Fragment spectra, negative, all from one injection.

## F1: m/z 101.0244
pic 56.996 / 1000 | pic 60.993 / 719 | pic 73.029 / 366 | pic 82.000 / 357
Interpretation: The ion is C4H5O3-. The spectrum may be mixed. Observed at 1551 s. Collision energy 40.

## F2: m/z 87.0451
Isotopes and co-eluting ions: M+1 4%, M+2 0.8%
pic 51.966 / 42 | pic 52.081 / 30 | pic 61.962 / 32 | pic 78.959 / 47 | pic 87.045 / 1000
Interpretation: Best ion formula, uncertain: C4H7O2-. Observed at 1552 s. Collision energy 40.

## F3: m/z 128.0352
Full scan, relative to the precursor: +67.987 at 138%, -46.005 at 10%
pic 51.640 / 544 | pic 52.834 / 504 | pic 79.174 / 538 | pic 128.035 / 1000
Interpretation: Best ion formula, uncertain: C5H6NO3-. May be an in-source fragment. Some main peaks are unassigned, so the spectrum may be mixed. Observed at 1552 s. Collision energy 40.

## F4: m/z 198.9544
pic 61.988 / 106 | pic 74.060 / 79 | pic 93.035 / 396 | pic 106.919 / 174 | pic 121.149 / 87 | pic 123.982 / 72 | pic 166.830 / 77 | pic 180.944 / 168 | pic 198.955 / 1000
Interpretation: Neutral losses: H2O to 180.944. Formula: undetermined. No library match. The spectrum may be mixed. Observed at 1552 s. Collision energy 40.

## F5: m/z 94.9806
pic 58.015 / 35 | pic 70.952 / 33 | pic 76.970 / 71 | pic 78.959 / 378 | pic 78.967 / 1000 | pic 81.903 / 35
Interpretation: Reads as inorganic or metal-containing ion. Confidence 0.80. Observed at 1553 s. Collision energy 40.

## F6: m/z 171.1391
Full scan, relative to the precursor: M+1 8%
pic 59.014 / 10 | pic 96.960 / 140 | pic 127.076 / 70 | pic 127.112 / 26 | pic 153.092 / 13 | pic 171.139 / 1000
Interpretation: Ion C10H19O2-, likely [M-H]- of C10H20O2; structure open. Observed at 1555 s. Collision energy 40.

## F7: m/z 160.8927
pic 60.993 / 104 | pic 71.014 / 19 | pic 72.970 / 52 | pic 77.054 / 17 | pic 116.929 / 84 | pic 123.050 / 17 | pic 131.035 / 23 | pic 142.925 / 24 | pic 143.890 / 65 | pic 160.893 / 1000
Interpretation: Formula: undetermined. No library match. The spectrum may be mixed. Observed at 1555 s. Collision energy 40.

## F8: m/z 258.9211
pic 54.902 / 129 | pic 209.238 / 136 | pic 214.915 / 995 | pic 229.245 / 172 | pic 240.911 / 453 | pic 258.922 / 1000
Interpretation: Reads as inorganic or metal-containing ion. Confidence 0.65. Observed at 1555 s. Collision energy 40.

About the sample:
Mass spectrometer: Thermo Q Exactive HF-X Orbitrap
Run type: pooled QC
Method: negative ion data-dependent MS/MS
Run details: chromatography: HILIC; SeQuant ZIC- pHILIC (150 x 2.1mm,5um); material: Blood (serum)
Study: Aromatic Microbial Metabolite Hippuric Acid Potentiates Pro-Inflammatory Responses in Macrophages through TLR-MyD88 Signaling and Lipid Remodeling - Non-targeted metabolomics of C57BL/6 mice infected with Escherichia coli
